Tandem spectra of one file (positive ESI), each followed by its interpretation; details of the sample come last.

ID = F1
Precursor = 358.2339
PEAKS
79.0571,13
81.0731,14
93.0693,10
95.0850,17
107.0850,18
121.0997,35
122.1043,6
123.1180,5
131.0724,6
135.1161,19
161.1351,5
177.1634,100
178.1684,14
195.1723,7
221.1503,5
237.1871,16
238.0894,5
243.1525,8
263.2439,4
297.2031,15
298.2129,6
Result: By mass alone: 135.1161 C10H15+, 107.0850 C8H11+, 95.0850 C7H11+, 93.0693 C7H9+. Observed at 345 s.

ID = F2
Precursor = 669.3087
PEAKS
129.0669,6
133.0894,5
146.1027,6
171.1160,6 <C13H15+>
199.1652,6
227.1776,23
287.2015,6 <C19H27O2+>
327.1977,5
341.2153,6 <C15H33O8+>
345.2040,7 <C19H30NaO4+>
359.2255,5
427.2502,8
487.2628,8 <C26H40NaO7+>
489.2607,5
547.2876,13
549.2706,16 <C29H41O10+>
589.3199,5
607.3062,21 <C30H48NaO11+>
609.2866,19 <C29H46NaO12+>
610.2882,7
667.3323,57
669.3111,100 <C31H50NaO14+ precursor>
Result: Ion formula probably C31H50NaO14+. (p = 0.71). Observed at 346 s.

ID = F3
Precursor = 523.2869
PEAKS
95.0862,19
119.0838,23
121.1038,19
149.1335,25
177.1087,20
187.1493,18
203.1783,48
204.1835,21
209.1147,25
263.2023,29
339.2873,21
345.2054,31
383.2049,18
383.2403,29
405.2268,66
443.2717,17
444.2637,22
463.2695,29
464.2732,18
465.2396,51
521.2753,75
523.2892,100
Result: Ion formula probably C26H44NaO9+. A better scan would help confirm this. Observed at 347 s.

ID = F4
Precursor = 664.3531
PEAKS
89.0603,9 <C4H9O2+>
117.0688,11 <C9H9+>
120.0886,8
129.0708,14
131.0834,10
145.1011,13 <C11H13+>
171.1150,8
185.1342,9
227.1801,100 <C17H23+>
228.1827,23
287.2030,23
347.2206,13 <C21H31O4+>
465.2899,8
467.2645,9 <C25H39O8+>
527.2923,21
549.2681,17 <C29H41O10+>
585.3241,11 <C30H49O11+>
587.3074,49 <C29H47O12+>
588.3116,19
609.2915,29
662.3775,8
664.3537,27 <C31H54NO14+ precursor>
Result: Ion formula probably C31H54NO14+. This ion alone may not settle the call. (p = 0.77). Observed at 348 s.

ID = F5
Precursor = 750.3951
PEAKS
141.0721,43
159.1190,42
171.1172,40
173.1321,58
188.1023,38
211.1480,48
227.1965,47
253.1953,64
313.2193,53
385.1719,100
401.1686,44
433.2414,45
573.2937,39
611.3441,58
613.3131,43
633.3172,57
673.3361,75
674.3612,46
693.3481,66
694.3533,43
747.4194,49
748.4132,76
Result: By mass alone: 173.1321 C13H17+, 171.1172 C13H15+. Observed at 348 s.

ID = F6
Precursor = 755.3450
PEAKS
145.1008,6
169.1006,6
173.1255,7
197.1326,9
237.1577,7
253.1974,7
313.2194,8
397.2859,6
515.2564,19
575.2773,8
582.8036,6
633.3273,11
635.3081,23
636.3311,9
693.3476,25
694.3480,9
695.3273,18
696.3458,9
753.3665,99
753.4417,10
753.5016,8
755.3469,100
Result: By mass alone: 169.1006 C13H13+, 145.1008 C11H13+. Observed at 349 s.

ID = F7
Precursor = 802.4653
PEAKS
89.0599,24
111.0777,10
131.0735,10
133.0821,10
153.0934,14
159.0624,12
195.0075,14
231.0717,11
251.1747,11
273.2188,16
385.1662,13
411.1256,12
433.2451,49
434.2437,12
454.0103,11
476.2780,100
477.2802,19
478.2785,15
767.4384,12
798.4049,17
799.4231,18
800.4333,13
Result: By mass alone: 89.0599 C4H9O2+. Observed at 350 s.

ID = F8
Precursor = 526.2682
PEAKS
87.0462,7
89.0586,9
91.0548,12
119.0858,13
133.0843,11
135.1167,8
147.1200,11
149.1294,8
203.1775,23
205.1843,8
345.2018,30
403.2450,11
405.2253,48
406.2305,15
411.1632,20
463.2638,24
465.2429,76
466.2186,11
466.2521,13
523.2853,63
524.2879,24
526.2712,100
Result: By mass alone: 135.1167 C10H15+, 119.0858 C9H11+, 91.0548 C7H7+, 89.0586 C4H9O2+. Observed at 351 s.

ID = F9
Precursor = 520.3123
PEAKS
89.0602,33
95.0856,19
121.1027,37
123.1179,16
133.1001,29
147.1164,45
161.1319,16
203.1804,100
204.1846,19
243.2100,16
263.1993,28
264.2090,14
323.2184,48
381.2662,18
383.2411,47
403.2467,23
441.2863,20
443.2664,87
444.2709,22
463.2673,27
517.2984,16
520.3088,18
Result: The ion is C25H46NO10+. A better scan would help confirm this. Observed at 352 s.

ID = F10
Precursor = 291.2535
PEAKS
85.1016,6 <C6H13+>
86.1039,8
89.0407,9
89.0604,48
133.0811,8
133.1013,11
149.1324,8 <C11H17+>
151.0957,100 <C6H15O4+>
195.0228,9
228.1230,5
235.1259,8
241.1093,6
257.1835,4
265.2189,5
Result: Tentatively 2-[2-(2-decoxyethoxy)ethoxy]ethanol, CCCCCCCCCCOCCOCCOCCO or a related isomer (C16H34O4, [M+H]+). Likely class: Organooxygen compounds. (p = 0.58). Observed at 353 s.
Candidates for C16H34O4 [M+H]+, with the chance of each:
2-[2-(2-decoxyethoxy)ethoxy]ethanol, CCCCCCCCCCOCCOCCOCCO (58%)
other (42%)

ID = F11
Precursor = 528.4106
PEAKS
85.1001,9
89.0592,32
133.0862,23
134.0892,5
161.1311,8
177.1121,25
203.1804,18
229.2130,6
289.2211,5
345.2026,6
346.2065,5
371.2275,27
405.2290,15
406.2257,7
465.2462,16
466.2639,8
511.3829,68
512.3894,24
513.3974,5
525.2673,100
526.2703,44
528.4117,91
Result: Ion C26H58NO9+, likely [M+NH4]+ of C26H54O9; structure open. Observed at 357 s.

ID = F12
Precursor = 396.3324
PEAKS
85.1019,10 <C6H13+>
89.0598,30 <C4H9O2+>
133.0858,24
177.1118,5
239.1495,35 <C10H23O6+>
296.2891,5
379.3037,100 <C20H43O6+>
380.3125,15
396.3308,19 <C20H46NO6+ precursor>
Result: Tentatively 2-[2-[2-[2-(2-decoxyethoxy)ethoxy]ethoxy]ethoxy]ethanol, CCCCCCCCCCOCCOCCOCCOCCOCCO or a related isomer (C20H42O6, [M+NH4]+). Likely class: Organooxygen compounds. (p = 0.50). Observed at 357 s.
Candidates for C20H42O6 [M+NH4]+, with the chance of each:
2-[2-[2-[2-(2-decoxyethoxy)ethoxy]ethoxy]ethoxy]ethanol, CCCCCCCCCCOCCOCCOCCOCCOCCO (35%)
CC(C)CCCCCCCOCCOCCOCCOCCOCCO (11%)
CCCCCCC(C)CCOCCOCCOCCOCCOCCO (5%)
CCCCC(C)CCCCOCCOCCOCCOCCOCCO (5%)
CCCCCCCC(C)COCCOCCOCCOCCOCCO (5%)
other (39%)

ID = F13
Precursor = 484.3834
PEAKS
89.0598,26 <C4H9O2+>
133.0863,29
141.1621,6
177.1128,19
185.1868,7
229.2163,5 <C14H29O2+>
273.2441,6
327.2034,33
328.2015,7
467.3581,100 <C24H51O8+>
468.3599,26
469.3627,6
484.3832,58 <C24H54NO8+ precursor>
Result: Ion C24H54NO8+, likely [M+NH4]+ of C24H50O8; structure open. A better scan would help confirm this. (p = 0.70). Observed at 357 s.
Candidates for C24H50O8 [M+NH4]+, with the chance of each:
CCCCCCCCCCOCCOCCOCCOCCOCCOCCOCCO (24%)
other (76%)

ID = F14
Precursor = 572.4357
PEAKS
85.1004,11 <C6H13+>
89.0597,20 <C4H9O2+>
95.0887,3
133.0861,30
141.1636,6 <C10H21+>
155.0845,4 <C12H11+>
177.1123,5
192.1052,3
203.1312,4
221.1403,6 <C13H19NO2+•>
269.2284,4
273.2458,6 <C19H31N+•>
327.2068,4
353.2165,3
415.2483,12
554.0125,4
555.4122,40 <C28H59O10+>
555.5344,3
556.4109,9
557.4278,4
570.3910,3
572.4362,100 <C28H62NO10+ precursor>
Result: Ion formula probably C28H62NO10+. (p = 0.64). Observed at 358 s.
Candidates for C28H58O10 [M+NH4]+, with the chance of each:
CCCCCCCCCCOCCOCCOCCOCCOCCOCCOCCOCCOCCO (37%)
other (63%)

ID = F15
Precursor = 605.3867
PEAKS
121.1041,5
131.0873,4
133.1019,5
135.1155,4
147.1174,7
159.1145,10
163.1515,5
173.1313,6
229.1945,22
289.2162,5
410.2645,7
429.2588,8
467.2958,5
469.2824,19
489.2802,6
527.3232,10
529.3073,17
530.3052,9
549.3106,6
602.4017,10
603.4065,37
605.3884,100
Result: Ion formula probably C29H58NaO11+. This ion alone may not settle the call. Observed at 358 s.

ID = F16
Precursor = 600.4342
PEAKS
85.1012,6 <C6H13+>
87.0434,10 <C4H7O2+>
89.0598,6 <C4H9O2+>
133.0866,9
159.1177,7
177.1101,16
213.1858,100 <C13H25O2+>
214.1897,8
218.1247,6
221.1366,7 <C10H21O5+>
227.1813,7
229.2155,8 <C14H29O2+>
233.1915,12
287.2346,9 <C20H31O+>
297.2419,6 <C18H33O3+>
301.2219,16
361.2434,8
583.4014,15 <C29H59O11+>
584.4050,11
597.3218,11
598.4441,14
600.4304,53 <C29H62NO11+ precursor>
Result: Ion C29H62NO11+, likely [M+NH4]+ of C29H58O11; structure open. A better scan would help confirm this. (p = 0.76). Observed at 359 s.
Candidates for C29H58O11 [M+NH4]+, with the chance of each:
CCCCCCCCCCC(=O)OCCOCCOCCOCCOCCOCCOCCOCCOCCO (in silico) (13%)
other (87%)

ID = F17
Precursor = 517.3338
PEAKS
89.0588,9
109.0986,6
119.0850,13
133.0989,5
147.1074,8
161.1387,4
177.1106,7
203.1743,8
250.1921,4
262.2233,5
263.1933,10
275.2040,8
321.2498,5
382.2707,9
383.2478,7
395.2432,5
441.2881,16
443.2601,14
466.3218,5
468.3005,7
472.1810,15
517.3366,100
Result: By mass alone: 161.1387 C6H17N4O+, 119.0850 C9H11+, 89.0588 C4H9O2+. Observed at 359 s.

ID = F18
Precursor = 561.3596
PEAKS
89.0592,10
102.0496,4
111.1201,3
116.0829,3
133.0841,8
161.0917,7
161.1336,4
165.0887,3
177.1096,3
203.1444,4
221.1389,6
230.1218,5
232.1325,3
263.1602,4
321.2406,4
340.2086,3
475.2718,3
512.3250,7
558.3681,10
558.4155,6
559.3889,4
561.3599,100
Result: By mass alone: 161.0917 C6H13N2O3+, 89.0592 C4H9O2+. Observed at 360 s.

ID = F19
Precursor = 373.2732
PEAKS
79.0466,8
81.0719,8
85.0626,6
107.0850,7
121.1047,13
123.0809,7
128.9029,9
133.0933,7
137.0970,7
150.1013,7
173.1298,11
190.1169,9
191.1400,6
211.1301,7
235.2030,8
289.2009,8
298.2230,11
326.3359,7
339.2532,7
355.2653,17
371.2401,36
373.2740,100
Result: Ion formula probably C24H37O3+. Observed at 360 s.

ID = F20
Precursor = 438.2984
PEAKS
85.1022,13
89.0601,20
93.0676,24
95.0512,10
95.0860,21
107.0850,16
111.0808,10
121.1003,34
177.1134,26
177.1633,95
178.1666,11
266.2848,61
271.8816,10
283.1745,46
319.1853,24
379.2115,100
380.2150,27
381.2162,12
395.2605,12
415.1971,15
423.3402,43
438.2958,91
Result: The ion is C21H45NO6P+. A better scan would help confirm this. Observed at 360 s.

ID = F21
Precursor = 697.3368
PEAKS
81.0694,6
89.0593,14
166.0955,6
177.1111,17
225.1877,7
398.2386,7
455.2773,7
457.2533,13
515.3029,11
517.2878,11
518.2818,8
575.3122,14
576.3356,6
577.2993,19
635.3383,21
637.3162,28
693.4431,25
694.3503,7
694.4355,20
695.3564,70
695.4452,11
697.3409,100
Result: Ion formula probably C33H54NaO14+. A better scan would help confirm this. Observed at 360 s.

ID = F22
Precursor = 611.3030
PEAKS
119.0846,1 <C9H11+>
133.1008,2
145.1017,2 <C11H13+>
147.1152,3
177.1150,2
187.1489,2 <C14H19+>
225.1812,1 <C12H26NaO2+>
229.1938,4 <C17H25+>
289.2193,2
371.2195,4 <C21H32NaO4+>
431.2423,8 <C23H36NaO6+>
432.2365,2 <C21H36O9+•>
489.2822,2
491.2661,9 <C27H39O8+>
492.2617,1
531.3099,2
549.3104,2
551.2841,15
552.2889,3
608.3301,2
609.3273,18
611.3035,100 <C29H48NaO12+ precursor>
Result: Ion formula probably C29H48NaO12+. A better scan would help confirm this. (p = 0.82). Observed at 361 s.

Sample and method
Species: Homo sapiens
Mass spectrometer: maXis impact HD
Sample: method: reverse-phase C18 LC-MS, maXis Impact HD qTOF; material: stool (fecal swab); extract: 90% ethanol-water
Project: American Gut Phase 1 - Metabolomics
Tags: human, stool, fecal, metabolome
